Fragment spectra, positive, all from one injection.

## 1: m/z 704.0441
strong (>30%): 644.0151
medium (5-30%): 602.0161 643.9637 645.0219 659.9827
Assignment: No formula scored well. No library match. RT = 101 s

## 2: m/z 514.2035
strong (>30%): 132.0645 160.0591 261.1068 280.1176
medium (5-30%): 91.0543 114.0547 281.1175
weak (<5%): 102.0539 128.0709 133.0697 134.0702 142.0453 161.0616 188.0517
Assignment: [M+H]+ of C22H31N3O11, probably O=C(O)CN(CCN(CC(=O)O)CC(=O)O)CCN(CC(=O)O)C(COCc1ccccc1)C(=O)O. Class: Carboxylic acids and derivatives. (p = 0.73). RT = 137 s.
Peak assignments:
  m/z 280.1176 C14H18NO5+ (*CCN(CC(=O)O)C(COCc1ccccc1)C(=O)O)
  m/z 261.1068 C10H17N2O6+ (*CCN(CCN(CC(=O)O)CC(=O)O)CC(=O)O)
  m/z 160.0591 C6H10NO4+ (*CCN(CC(=O)O)CC(=O)O)
  m/z 132.0645 C5H10NO3+
  m/z 114.0547 C5H8NO2+
  m/z 91.0543 C7H7+ benzyl/tropylium
Ranked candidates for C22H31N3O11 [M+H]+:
  O=C(O)CN(CCN(CC(=O)O)CC(=O)O)CCN(CC(=O)O)C(COCc1ccccc1)C(=O)O: 0.73
  other: 0.27

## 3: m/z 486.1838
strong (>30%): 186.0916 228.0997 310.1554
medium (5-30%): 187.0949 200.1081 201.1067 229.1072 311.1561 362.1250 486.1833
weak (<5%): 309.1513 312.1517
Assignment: [M+H]+ of C24H27N3O8; a weak lead is Cc1nccn1CC1CCc2c(c3cccc(OC4OC(C(=O)O)C(O)C(O)C4O)c3n2C)C1=O or something close to it. (p = 0.61). RT = 138 s.
Peak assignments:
  m/z 486.1833 C24H28N3O8+ precursor
  m/z 362.1250 C21H18N2O4+•
  m/z 310.1554 C23H20N+
  m/z 229.1072 C11H17O5+
  m/z 228.0997 C14H14NO2+
Ranked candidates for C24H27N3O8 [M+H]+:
  Cc1nccn1CC1CCc2c(c3cccc(OC4OC(C(=O)O)C(O)C(O)C4O)c3n2C)C1=O: 0.61
  other: 0.39

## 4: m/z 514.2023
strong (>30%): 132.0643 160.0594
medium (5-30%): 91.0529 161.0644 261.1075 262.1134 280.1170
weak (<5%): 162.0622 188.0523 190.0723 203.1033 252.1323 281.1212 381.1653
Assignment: [M+H]+ of C22H31N3O11, probably O=C(O)CN(CCN(CC(=O)O)CC(=O)O)CCN(CC(=O)O)C(COCc1ccccc1)C(=O)O. (p = 0.73). RT = 139 s.
Peak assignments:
  m/z 381.1653 C18H25N2O7+ (*CCN(CCN(CC(=O)O)C(COCc1ccccc1)C(=O)O)CC(=O)O)
  m/z 280.1170 C14H18NO5+ (*CCN(CC(=O)O)C(COCc1ccccc1)C(=O)O)
  m/z 261.1075 C10H17N2O6+ (*CCN(CCN(CC(=O)O)CC(=O)O)CC(=O)O)
  m/z 160.0594 C6H10NO4+ (*CCN(CC(=O)O)CC(=O)O)
  m/z 132.0643 C5H10NO3+
  m/z 91.0529 C7H7+ benzyl/tropylium
Ranked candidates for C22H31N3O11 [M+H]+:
  O=C(O)CN(CCN(CC(=O)O)CC(=O)O)CCN(CC(=O)O)C(COCc1ccccc1)C(=O)O: 0.73
  other: 0.27

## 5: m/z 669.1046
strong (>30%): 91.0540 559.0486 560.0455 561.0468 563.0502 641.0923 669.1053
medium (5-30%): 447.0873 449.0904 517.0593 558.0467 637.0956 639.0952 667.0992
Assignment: Precursor loses CH2O to 639.0952. Low-mass fragments fit 91.0540 C7H7+. Often a marker: 91.0540 (benzyl or tropylium); isomers are possible. No formula scored well. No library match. RT = 139 s

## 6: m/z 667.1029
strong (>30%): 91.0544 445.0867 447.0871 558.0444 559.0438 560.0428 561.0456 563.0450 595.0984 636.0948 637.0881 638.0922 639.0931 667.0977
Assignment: Precursor loses CH2O to 637.0881. Low-mass fragments fit 91.0544 C7H7+. Often a marker: 91.0544 (benzyl or tropylium); isomers are possible. No formula scored well. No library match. RT = 141 s

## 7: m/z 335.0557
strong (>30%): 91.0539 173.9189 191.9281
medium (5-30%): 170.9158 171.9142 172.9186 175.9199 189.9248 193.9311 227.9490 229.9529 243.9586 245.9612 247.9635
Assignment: Reads as inorganic or metal-containing ion. (p = 0.80). RT = 141 s

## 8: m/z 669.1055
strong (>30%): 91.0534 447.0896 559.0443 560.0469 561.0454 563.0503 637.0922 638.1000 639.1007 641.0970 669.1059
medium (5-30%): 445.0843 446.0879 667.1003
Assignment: Low-mass fragments fit 91.0534 C7H7+. Often a marker: 91.0534 (benzyl or tropylium); isomers are possible. No formula scored well. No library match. RT = 142 s

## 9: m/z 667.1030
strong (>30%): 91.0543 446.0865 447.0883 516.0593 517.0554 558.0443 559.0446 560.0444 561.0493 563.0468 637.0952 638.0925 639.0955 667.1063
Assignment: Low-mass fragments fit 91.0543 C7H7+. Often a marker: 91.0543 (benzyl or tropylium); isomers are possible. No formula scored well. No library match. RT = 142 s

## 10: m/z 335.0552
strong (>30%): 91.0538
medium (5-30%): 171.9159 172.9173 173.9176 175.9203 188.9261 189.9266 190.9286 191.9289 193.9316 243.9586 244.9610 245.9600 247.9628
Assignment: Reads as inorganic or metal-containing ion. (p = 0.80). RT = 143 s

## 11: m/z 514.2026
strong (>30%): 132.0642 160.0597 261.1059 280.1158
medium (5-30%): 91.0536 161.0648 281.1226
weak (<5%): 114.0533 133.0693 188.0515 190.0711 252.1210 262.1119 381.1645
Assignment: [M+H]+ of C22H31N3O11, probably O=C(O)CN(CCN(CC(=O)O)CC(=O)O)CCN(CC(=O)O)C(COCc1ccccc1)C(=O)O. Class: Carboxylic acids and derivatives. (p = 0.73). RT = 144 s.
Peak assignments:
  m/z 281.1226 C11H21O8+
  m/z 280.1158 C14H18NO5+ (*CCN(CC(=O)O)C(COCc1ccccc1)C(=O)O)
  m/z 261.1059 C10H17N2O6+ (*CCN(CCN(CC(=O)O)CC(=O)O)CC(=O)O)
  m/z 160.0597 C6H10NO4+ (*CCN(CC(=O)O)CC(=O)O)
  m/z 132.0642 C5H10NO3+
  m/z 91.0536 C7H7+ benzyl/tropylium
Ranked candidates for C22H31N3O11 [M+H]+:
  O=C(O)CN(CCN(CC(=O)O)CC(=O)O)CCN(CC(=O)O)C(COCc1ccccc1)C(=O)O: 0.73
  other: 0.27

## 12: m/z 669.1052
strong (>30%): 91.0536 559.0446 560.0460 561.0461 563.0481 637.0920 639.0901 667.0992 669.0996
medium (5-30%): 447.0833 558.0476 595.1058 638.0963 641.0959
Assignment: Precursor loses CH2O to 639.0901, C2H2O3 to 595.1058. Low-mass fragments fit 91.0536 C7H7+. Often a marker: 91.0536 (benzyl or tropylium); isomers are possible. No formula scored well. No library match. RT = 144 s

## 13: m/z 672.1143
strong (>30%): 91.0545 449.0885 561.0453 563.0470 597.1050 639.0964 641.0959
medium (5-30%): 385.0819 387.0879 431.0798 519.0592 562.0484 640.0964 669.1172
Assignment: Low-mass fragments fit 91.0545 C7H7+. Often a marker: 91.0545 (benzyl or tropylium); isomers are possible. No formula scored well. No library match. RT = 145 s

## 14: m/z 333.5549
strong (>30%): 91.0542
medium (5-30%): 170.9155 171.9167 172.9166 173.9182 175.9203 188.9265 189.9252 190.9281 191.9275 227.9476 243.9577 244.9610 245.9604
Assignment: Reads as inorganic or metal-containing ion. (p = 0.80). RT = 145 s

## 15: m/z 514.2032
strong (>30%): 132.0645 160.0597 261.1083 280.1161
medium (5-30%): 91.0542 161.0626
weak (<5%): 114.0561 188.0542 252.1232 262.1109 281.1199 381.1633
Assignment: [M+H]+ of C22H31N3O11, probably O=C(O)CN(CCN(CC(=O)O)CC(=O)O)CCN(CC(=O)O)C(COCc1ccccc1)C(=O)O. (p = 0.73). RT = 145 s.
Peak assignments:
  m/z 280.1161 C14H18NO5+ (*CCN(CC(=O)O)C(COCc1ccccc1)C(=O)O)
  m/z 261.1083 C10H17N2O6+ (*CCN(CCN(CC(=O)O)CC(=O)O)CC(=O)O)
  m/z 160.0597 C6H10NO4+ (*CCN(CC(=O)O)CC(=O)O)
  m/z 132.0645 C5H10NO3+
  m/z 91.0542 C7H7+ benzyl/tropylium
Ranked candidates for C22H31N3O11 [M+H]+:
  O=C(O)CN(CCN(CC(=O)O)CC(=O)O)CCN(CC(=O)O)C(COCc1ccccc1)C(=O)O: 0.73
  other: 0.27

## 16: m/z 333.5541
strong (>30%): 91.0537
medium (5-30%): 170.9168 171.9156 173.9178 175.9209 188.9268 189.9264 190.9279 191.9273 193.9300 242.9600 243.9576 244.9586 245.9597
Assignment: Reads as inorganic or metal-containing ion. (p = 0.80). RT = 149 s

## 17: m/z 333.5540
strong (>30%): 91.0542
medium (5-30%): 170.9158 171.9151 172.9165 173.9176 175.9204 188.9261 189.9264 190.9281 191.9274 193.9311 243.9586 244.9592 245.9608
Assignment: Reads as inorganic or metal-containing ion. (p = 0.80). RT = 151 s

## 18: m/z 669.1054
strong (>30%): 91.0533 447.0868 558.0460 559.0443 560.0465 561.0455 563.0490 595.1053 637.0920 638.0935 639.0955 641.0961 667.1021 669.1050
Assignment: Precursor loses CH2O to 639.0955, C2H2O3 to 595.1053. Low-mass fragments fit 91.0533 C7H7+. Often a marker: 91.0533 (benzyl or tropylium); isomers are possible. No formula scored well. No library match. RT = 152 s

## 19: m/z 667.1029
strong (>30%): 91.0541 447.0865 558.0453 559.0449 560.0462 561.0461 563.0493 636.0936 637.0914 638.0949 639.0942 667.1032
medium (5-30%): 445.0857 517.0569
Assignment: Precursor loses CH2O to 637.0914. Low-mass fragments fit 91.0541 C7H7+. Often a marker: 91.0541 (benzyl or tropylium); isomers are possible. No formula scored well. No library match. RT = 152 s

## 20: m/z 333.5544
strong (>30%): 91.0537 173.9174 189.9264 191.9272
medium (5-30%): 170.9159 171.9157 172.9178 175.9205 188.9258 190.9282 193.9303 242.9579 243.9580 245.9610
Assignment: Reads as inorganic or metal-containing ion. (p = 0.80). RT = 153 s

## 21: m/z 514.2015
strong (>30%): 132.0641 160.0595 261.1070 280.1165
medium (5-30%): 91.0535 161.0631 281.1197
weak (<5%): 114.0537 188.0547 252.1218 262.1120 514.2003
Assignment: [M+H]+ of C22H31N3O11, probably O=C(O)CN(CCN(CC(=O)O)CC(=O)O)CCN(CC(=O)O)C(COCc1ccccc1)C(=O)O. (p = 0.73). RT = 153 s.
Peak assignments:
  m/z 514.2003 C22H32N3O11+ precursor
  m/z 280.1165 C14H18NO5+ (*CCN(CC(=O)O)C(COCc1ccccc1)C(=O)O)
  m/z 261.1070 C10H17N2O6+ (*CCN(CCN(CC(=O)O)CC(=O)O)CC(=O)O)
  m/z 160.0595 C6H10NO4+ (*CCN(CC(=O)O)CC(=O)O)
  m/z 132.0641 C5H10NO3+
  m/z 91.0535 C7H7+ benzyl/tropylium
Ranked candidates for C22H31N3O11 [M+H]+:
  O=C(O)CN(CCN(CC(=O)O)CC(=O)O)CCN(CC(=O)O)C(COCc1ccccc1)C(=O)O: 0.73
  other: 0.27

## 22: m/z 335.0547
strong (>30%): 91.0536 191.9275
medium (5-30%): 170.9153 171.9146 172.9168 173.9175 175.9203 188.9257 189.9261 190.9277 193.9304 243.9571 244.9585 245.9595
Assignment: Reads as inorganic or metal-containing ion. (p = 0.80). RT = 155 s

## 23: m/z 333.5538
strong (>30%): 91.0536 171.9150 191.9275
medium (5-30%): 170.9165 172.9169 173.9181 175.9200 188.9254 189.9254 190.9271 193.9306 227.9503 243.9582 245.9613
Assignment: Reads as inorganic or metal-containing ion. (p = 0.80). RT = 157 s

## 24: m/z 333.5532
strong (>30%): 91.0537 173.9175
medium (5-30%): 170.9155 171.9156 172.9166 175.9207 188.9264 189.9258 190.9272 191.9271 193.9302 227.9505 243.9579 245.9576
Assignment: Reads as inorganic or metal-containing ion. (p = 0.80). RT = 160 s

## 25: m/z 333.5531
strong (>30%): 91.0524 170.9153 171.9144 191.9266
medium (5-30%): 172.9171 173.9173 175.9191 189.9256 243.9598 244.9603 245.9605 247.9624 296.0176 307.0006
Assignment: Reads as inorganic or metal-containing ion. (p = 0.80). RT = 169 s

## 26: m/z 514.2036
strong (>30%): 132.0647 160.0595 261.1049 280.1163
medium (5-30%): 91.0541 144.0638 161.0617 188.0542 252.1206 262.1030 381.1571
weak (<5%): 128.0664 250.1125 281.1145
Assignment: [M+H]+ of C22H31N3O11, probably O=C(O)CN(CCN(CC(=O)O)CC(=O)O)CCN(CC(=O)O)C(COCc1ccccc1)C(=O)O. Class: Carboxylic acids and derivatives. (p = 0.73). RT = 185 s.
Peak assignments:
  m/z 280.1163 C14H18NO5+ (*CCN(CC(=O)O)C(COCc1ccccc1)C(=O)O)
  m/z 262.1030 C9H16N3O6+
  m/z 261.1049 C10H17N2O6+ (*CCN(CCN(CC(=O)O)CC(=O)O)CC(=O)O)
  m/z 252.1206 C13H18NO4+
  m/z 188.0542 C7H10NO5+
  m/z 160.0595 C6H10NO4+ (*CCN(CC(=O)O)CC(=O)O)
  m/z 144.0638 C6H10NO3+
  m/z 132.0647 C5H10NO3+
  m/z 91.0541 C7H7+ benzyl/tropylium
Ranked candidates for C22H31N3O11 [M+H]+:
  O=C(O)CN(CCN(CC(=O)O)CC(=O)O)CCN(CC(=O)O)C(COCc1ccccc1)C(=O)O: 0.73
  other: 0.27

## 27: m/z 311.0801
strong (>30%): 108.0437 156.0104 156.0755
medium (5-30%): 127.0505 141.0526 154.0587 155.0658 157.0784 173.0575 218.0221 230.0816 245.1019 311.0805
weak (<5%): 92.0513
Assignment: [M+H]+ of C12H14N4O4S, probably Sulfadimethoxine, COc1cc(NS(=O)(=O)c2ccc(N)cc2)nc(OC)n1. Class: Benzene and substituted derivatives. (p = 0.78). RT = 227 s.
Peak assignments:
  m/z 311.0805 C12H15N4O4S+ precursor
  m/z 245.1019 C12H13N4O2+ (loss of H2O2S)
  m/z 218.0221 C6H8N3O4S+ (*S(=O)(=O)Nc1cc(OC)nc(OC)n1)
  m/z 173.0575 C9H7N3O+•
  m/z 156.0755 C6H10N3O2+ (*Nc1cc(OC)nc(OC)n1)
  m/z 156.0104 C6H6NO2S+ (*S(=O)(=O)c1ccc(N)cc1)
  m/z 127.0505 C5H7N2O2+
  m/z 108.0437 C6H6NO+
Ranked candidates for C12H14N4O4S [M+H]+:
  Sulfadimethoxine, COc1cc(NS(=O)(=O)c2ccc(N)cc2)nc(OC)n1: 0.78
  sulphamoprine, COc1cc(OC)nc(NS(=O)(=O)c2ccc(N)cc2)n1: 0.09
  Sulfadoxine, COc1ncnc(NS(=O)(=O)c2ccc(N)cc2)c1OC: 0.05
  other: 0.08

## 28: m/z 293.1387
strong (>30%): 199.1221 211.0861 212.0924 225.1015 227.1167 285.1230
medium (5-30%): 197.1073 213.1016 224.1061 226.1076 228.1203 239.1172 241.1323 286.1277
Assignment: Reads as calcium adduct ion (CaC10H25N2O5+). (p = 0.70). RT = 234 s

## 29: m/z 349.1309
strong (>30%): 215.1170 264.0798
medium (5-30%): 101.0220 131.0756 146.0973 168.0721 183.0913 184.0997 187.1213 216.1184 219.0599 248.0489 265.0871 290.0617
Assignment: [M+H]+ of C16H20N4O3S, probably Torasemide, Cc1cccc(Nc2ccncc2S(=O)(=O)NC(=O)NC(C)C)c1. Class: Pyridines and derivatives. (p = 0.84). RT = 237 s.
Peak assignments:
  m/z 265.0871 C14H17O3S+ (loss of C2H4N4)
  m/z 215.1170 C13H15N2O+
  m/z 187.1213 C12H15N2+
  m/z 183.0913 C12H11N2+ (*c1cnccc1Nc1cccc(C)c1)
  m/z 101.0220 C4H5O3+
Ranked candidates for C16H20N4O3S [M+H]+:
  Torasemide, Cc1cccc(Nc2ccncc2S(=O)(=O)NC(=O)NC(C)C)c1: 0.84
  1-[[4-(3-methylanilino)-3-pyridinyl]sulfonyl]-3-propylurea, CCCNC(=O)NS(=O)(=O)c1cnccc1Nc1cccc(C)c1: 0.09
  other: 0.07

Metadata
Organism: Homo sapiens
Mass spectrometer: maXis
Sample metadata: material: plasma
Project: S aureus infection biomarkers
